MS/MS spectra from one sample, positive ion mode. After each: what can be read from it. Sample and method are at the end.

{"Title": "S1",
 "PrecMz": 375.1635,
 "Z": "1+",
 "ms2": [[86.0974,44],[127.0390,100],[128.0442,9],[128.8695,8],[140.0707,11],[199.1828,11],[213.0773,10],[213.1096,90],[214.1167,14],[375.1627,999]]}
Precursor loses C6H10O5 to 213.1096. Low-mass fragments fit 140.0707 C7H10NO2+, 127.0390 C6H7O3+. It comes off at 1.5 min.

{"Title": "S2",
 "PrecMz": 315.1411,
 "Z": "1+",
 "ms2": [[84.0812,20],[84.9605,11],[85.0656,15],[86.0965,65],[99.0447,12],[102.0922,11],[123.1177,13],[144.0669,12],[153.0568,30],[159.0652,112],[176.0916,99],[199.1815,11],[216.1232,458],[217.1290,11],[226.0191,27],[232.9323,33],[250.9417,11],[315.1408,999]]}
Low-mass fragments fit 86.0965 C5H12N+. It comes off at 1.4 min.

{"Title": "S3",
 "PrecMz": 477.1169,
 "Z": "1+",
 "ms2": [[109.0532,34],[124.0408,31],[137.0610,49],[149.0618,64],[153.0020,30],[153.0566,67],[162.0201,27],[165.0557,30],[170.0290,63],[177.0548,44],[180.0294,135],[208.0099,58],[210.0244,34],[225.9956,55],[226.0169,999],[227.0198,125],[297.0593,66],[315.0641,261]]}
Likely formula C18H24N2O11S ([M+H]+, ion C18H25N2O11S+). Estimated probability 0.73. It comes off at 1.5 min.
Fragment ions: 170.0290 = C3H8NO7+; 177.0548 = C10H9O3+; 180.0294 = C8H6NO4+; 208.0099 = C5H6NO8+; 226.0169 = C9H8NO4S+; 315.0641 = C12H15N2O6S+

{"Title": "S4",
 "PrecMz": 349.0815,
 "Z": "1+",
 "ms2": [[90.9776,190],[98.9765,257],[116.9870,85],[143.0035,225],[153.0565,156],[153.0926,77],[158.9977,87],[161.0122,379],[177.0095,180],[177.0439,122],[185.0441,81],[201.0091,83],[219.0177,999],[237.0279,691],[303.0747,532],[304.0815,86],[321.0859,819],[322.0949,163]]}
Likely metal adduct ion. Estimated probability 0.55. It comes off at 1.5 min.

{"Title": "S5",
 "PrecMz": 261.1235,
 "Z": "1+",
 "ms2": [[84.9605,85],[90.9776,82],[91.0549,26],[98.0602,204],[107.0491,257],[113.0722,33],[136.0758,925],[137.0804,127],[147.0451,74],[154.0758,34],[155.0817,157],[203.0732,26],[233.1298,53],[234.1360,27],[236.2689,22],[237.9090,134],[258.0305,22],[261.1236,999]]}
[M+H]+ of C14H16N2O3; probably cyclo(tyrosyl-prolyl), O=C1NC(Cc2ccc(O)cc2)C(=O)N2CCCC12 or a near isomer. This scan alone may not settle the call. Estimated probability 0.75. It comes off at 1.5 min.
Possible structures for C14H16N2O3 [M+H]+ (probability): cyclo(tyrosyl-prolyl), O=C1NC(Cc2ccc(O)cc2)C(=O)N2CCCC12 (0.75); O=C1NC2CCCN(C2=O)C1Cc1ccc(O)cc1 (0.04); not listed (0.21)
Fragment ions: 98.0602 = C5H8NO+; 107.0491 = C7H7O+; 136.0758 = C8H10NO+; 147.0451 = C9H7O2+; 155.0817 = C7H11N2O2+; 261.1236 = C14H17N2O3+ precursor

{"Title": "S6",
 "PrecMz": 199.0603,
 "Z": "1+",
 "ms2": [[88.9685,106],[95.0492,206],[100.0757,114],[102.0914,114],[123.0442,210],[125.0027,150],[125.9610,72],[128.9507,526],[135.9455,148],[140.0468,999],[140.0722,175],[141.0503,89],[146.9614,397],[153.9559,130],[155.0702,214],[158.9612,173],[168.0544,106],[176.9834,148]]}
[M+H]+ of C9H10O5; a weak lead is Syringic acid, COc1cc(C(=O)O)cc(OC)c1O or something close to it. Much of the strong signal is not assigned to this ion. It comes off at 1.4 min.

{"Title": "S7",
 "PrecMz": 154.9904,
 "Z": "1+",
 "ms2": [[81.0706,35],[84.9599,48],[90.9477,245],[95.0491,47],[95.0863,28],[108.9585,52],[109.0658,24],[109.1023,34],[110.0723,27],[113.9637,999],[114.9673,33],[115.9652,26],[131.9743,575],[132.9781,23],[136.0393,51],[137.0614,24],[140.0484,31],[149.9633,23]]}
Likely iron adduct ion: FeC4H7N2O+. Estimated probability 0.92. It comes off at 1.4 min.

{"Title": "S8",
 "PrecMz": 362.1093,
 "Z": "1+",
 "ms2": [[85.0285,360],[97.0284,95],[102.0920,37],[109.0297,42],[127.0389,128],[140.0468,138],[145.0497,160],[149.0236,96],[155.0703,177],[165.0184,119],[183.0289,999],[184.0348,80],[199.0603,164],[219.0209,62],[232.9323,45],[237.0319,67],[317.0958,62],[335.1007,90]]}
Likely formula C14H16O10 ([M+NH4]+, ion C14H20NO10+). Estimated probability 0.74. It comes off at 1.4 min.
Possible structures for C14H16O10 [M+NH4]+ (probability): O=C(O)c1cc(OC2OC(CO)C(O)C(O)C2O)cc(C(=O)O)c1 (0.30); not listed (0.70)
Fragment ions: 85.0285 = C4H5O2+; 97.0284 = C5H5O2+; 127.0389 = C6H7O3+; 140.0468 = C7H8O3+•; 145.0497 = C6H9O4+; 149.0236 = C8H5O3+; 155.0703 = C8H11O3+; 165.0184 = C8H5O4+; 183.0289 = C8H7O5+; 199.0603 = C9H11O5+

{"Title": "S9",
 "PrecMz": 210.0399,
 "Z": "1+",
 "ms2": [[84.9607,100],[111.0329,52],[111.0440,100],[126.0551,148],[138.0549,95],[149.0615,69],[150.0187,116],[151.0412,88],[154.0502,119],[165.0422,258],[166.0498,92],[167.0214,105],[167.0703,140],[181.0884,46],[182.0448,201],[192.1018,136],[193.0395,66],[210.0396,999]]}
The ion is C9H8NO5+. This scan alone may not settle the call. Estimated probability 0.98. It comes off at 1.5 min.
Fragment ions: 111.0440 = C6H7O2+; 126.0551 = C6H8NO2+; 138.0549 = C7H8NO2+; 150.0187 = C7H4NO3+; 154.0502 = C7H8NO3+; 165.0422 = C8H7NO3+•; 166.0498 = C8H8NO3+; 167.0214 = C7H5NO4+•; 182.0448 = C8H8NO4+; 210.0396 = C9H8NO5+ precursor

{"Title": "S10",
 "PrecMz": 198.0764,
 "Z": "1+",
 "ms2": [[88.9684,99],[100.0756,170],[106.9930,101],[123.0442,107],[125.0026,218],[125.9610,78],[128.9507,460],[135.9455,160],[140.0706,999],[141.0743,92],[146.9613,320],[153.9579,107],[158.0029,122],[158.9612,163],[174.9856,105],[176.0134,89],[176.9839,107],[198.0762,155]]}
Best ion formula, uncertain: C9H12NO4+. This scan alone may not settle the call. Much of the strong signal is not assigned to this ion. It comes off at 1.5 min.

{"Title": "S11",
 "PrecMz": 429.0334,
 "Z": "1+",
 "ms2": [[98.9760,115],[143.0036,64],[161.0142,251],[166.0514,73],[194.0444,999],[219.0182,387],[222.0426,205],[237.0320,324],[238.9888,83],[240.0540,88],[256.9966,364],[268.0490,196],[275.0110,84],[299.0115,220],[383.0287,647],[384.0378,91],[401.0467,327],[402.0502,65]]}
Precursor loses CH2O2 to 383.0287. It comes off at 1.4 min.

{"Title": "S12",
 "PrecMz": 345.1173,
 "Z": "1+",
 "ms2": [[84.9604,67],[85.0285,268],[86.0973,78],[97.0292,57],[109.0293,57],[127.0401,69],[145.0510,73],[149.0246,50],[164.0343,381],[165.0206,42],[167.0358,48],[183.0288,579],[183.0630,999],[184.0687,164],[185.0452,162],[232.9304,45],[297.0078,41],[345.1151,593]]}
Likely formula C13H22O9 ([M+Na]+, ion C13H22NaO9+). Estimated probability 0.74. It comes off at 1.3 min.
Fragment ions: 85.0285 = C4H5O2+; 97.0292 = C5H5O2+; 109.0293 = C6H5O2+; 183.0288 = C8H7O5+; 183.0630 = C7H12NaO4+; 185.0452 = C8H9O5+; 345.1151 = C13H22NaO9+ precursor

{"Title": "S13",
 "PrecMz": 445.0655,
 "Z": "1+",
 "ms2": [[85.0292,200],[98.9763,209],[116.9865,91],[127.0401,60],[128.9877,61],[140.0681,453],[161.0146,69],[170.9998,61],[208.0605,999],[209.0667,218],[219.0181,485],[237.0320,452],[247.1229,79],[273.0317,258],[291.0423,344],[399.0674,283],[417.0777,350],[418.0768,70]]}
Low-mass fragments fit 85.0292 C4H5O2+. It comes off at 1.4 min.

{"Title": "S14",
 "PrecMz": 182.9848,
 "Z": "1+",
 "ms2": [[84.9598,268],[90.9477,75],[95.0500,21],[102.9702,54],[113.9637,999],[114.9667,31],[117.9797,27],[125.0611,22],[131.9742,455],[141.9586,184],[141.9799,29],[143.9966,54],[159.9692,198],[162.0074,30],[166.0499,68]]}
Likely inorganic or metal-containing ion. Estimated probability 0.80. It comes off at 1.3 min.

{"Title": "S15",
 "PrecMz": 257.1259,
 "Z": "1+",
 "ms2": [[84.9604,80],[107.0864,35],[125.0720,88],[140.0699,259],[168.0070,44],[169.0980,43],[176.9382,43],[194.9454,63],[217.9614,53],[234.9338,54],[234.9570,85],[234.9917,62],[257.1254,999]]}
The ion is C13H18N2NaO2+. This ion alone may not settle the call. It comes off at 1.3 min.

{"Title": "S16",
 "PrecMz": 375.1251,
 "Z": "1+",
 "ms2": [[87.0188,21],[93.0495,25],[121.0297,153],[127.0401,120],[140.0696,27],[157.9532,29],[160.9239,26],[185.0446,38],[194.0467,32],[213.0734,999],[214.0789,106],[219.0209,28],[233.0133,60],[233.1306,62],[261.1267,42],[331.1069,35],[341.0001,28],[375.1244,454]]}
Best ion formula, uncertain: C14H24NaO10+. This scan alone may not settle the call. Estimated probability 0.69. It comes off at 1.3 min.
Fragment ions: 213.0734 = C8H14NaO5+; 375.1244 = C14H24NaO10+ precursor

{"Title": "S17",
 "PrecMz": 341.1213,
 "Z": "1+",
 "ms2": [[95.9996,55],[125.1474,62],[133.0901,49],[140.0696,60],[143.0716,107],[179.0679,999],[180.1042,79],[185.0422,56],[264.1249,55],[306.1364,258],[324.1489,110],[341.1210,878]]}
Best ion formula, uncertain: C14H22NaO8+. Estimated probability 0.51. It comes off at 1.5 min.
Possible structures for C14H22O8 [M+Na]+ (probability): CC1C(=O)CCC1CC(=O)OC1OC(CO)C(O)C(O)C1O (0.12); not listed (0.88)
Fragment ions: 179.0679 = C8H12NaO3+; 185.0422 = C6H10NaO5+; 341.1210 = C14H22NaO8+ precursor

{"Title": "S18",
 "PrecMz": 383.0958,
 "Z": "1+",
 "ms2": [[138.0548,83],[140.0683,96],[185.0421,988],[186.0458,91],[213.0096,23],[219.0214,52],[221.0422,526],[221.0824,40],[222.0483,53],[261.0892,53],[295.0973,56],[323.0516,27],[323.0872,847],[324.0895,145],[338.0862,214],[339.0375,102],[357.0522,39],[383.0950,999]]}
Likely formula C15H20O10 ([M+Na]+, ion C15H20NaO10+). Estimated probability 0.81. It comes off at 1.4 min.
Possible structures for C15H20O10 [M+Na]+ (probability): Benzoic acid + 1O, 2MeO, O-Hex, COc1cc(C(=O)OC2OC(CO)C(O)C(O)C2O)cc(OC)c1O (0.07); Glucosyringic acid, COc1cc(C(=O)O)cc(OC)c1OC1OC(CO)C(O)C(O)C1O (0.05); not listed (0.88)
Fragment ions: 185.0421 = C6H10NaO5+; 221.0422 = C9H10NaO5+; 383.0950 = C15H20NaO10+ precursor

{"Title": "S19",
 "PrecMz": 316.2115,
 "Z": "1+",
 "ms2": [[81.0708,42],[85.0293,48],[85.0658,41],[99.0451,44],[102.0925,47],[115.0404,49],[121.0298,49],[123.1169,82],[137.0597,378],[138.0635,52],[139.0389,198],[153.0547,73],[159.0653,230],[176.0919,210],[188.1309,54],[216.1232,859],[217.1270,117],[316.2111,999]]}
Tentatively COC(=O)CCC(=O)OCCN1C(C)(C)CC(O)CC1(C)C (C16H29NO5, [M+H]+). Estimated probability 0.61. It comes off at 1.5 min.
Possible structures for C16H29NO5 [M+H]+ (probability): COC(=O)CCC(=O)OCCN1C(C)(C)CC(O)CC1(C)C (0.61); C=C(CC(=O)OC)OOCCN1C(C)(C)CC(O)CC1(C)C (0.06); COC(=O)CCC(=O)OCCN1C(C)(C)CCC(O)C1(C)C (0.03); not listed (0.30)
Fragment ions: 81.0708 = C6H9+; 85.0293 = C4H5O2+; 85.0658 = C5H9O+; 99.0451 = C5H7O2+; 123.1169 = C9H15+; 137.0597 = C8H9O2+; 139.0389 = C7H7O3+; 153.0547 = C8H9O3+; 159.0653 = C7H11O4+; 176.0919 = C7H14NO4+; 216.1232 = C10H18NO4+; 316.2111 = C16H30NO5+ precursor

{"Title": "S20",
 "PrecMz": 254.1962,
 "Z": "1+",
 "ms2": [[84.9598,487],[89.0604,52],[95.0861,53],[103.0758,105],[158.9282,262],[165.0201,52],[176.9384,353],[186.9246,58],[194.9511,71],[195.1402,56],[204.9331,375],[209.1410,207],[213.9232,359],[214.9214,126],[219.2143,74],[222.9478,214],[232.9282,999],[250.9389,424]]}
Best ion formula, uncertain: C11H28NO5+. This scan alone may not settle the call. Much of the strong signal is not assigned to this ion. It comes off at 1.3 min.

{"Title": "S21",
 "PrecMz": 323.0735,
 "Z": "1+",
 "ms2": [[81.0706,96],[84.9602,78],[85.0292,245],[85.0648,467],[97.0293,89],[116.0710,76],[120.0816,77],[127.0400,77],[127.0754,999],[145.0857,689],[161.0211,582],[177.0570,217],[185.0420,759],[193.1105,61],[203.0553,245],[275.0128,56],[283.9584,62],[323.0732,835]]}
[M+Na]+ of C13H16O8; a weak lead is Benzoic acid + 1O, O-Hex, O=C(O)c1ccccc1OC1OC(CO)C(O)C(O)C1O or something close to it. Class: Organooxygen compounds. Estimated probability 0.57. It comes off at 1.4 min.
Fragment ions: 81.0706 = C6H9+; 85.0292 = C4H5O2+; 85.0648 = C5H9O+; 97.0293 = C5H5O2+; 127.0400 = C6H7O3+; 127.0754 = C7H11O2+; 145.0857 = C7H13O3+; 161.0211 = C7H6NaO3+; 185.0420 = C6H10NaO5+; 203.0553 = C8H11O6+; 323.0732 = C13H16NaO8+ precursor

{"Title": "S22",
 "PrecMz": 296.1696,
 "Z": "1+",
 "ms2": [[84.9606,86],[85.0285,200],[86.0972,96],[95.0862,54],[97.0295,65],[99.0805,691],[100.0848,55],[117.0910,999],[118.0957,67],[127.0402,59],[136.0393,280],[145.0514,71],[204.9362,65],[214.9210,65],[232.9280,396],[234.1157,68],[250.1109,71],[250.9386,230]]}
Best ion formula, uncertain: C12H26NO7+. Estimated probability 0.88. It comes off at 1.4 min.
Fragment ions: 85.0285 = C4H5O2+; 95.0862 = C7H11+; 99.0805 = C6H11O+; 117.0910 = C6H13O2+

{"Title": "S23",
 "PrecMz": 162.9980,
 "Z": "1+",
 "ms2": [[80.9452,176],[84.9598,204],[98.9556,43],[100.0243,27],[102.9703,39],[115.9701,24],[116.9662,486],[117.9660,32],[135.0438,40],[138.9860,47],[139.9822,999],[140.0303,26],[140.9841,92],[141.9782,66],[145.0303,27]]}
Likely inorganic or metal-containing ion. Estimated probability 0.80. It comes off at 1.3 min.

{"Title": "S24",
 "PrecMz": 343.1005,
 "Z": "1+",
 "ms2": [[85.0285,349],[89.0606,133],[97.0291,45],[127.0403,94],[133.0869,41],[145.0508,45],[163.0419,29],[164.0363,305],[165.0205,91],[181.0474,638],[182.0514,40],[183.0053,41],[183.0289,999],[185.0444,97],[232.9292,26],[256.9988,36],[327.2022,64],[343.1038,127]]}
Best ion formula, uncertain: C13H20NaO9+. Estimated probability 0.51. It comes off at 1.4 min.
Fragment ions: 85.0285 = C4H5O2+; 89.0606 = C4H9O2+; 97.0291 = C5H5O2+; 133.0869 = C6H13O3+; 181.0474 = C7H10NaO4+; 183.0289 = C8H7O5+; 185.0444 = C8H9O5+; 343.1038 = C13H20NaO9+ precursor

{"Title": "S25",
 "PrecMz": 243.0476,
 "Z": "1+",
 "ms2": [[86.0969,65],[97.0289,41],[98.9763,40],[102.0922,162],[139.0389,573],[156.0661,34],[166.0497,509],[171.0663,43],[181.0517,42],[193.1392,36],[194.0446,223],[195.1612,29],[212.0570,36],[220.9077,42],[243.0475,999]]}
Low-mass fragments fit 97.0289 C5H5O2+. It comes off at 1.4 min.

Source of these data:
Sample origin: Zea mays
Acquired on: Q-Exactive
Preparation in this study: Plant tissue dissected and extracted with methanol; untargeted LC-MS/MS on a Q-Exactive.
Treatment: untreated control
Extract: methanol
Material: corn plant tissue
Title: Corn-Bacillus Interaction V
